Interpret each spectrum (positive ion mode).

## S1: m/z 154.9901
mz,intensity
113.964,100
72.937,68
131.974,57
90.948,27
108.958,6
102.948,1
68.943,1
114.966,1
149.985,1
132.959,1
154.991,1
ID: Reads as inorganic or metal-containing ion. tR 7 s.

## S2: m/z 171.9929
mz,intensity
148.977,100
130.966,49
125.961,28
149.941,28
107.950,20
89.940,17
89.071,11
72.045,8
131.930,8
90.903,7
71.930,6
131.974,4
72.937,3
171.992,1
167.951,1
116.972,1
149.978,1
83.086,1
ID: Reads as inorganic or metal-containing ion. tR 11 s.

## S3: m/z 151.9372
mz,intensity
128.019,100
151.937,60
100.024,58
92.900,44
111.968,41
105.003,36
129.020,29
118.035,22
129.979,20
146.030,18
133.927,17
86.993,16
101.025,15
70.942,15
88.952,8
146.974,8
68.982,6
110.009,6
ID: Reads as inorganic or metal-containing ion. This scan alone may not settle the call. tR 13 s.

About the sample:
Organism: Rattus norvegicus
Instrument: Q Exactive
Preparation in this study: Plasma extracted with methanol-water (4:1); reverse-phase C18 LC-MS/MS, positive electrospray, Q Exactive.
This injection: light cycle: normal light-dark; strain: Sprague-Dawley; method: C18 reverse phase, positive mode, Q Exactive; treatment: prebiotic diet; extract: methanol-water (4:1); time: day 60; material: blood plasma; latitude and longitude as deposited: 40.10 N, 102.50 W
Title: ONR Primary - Rat - plasma
Tags: GNPS, ONR, sleep, metabolomics
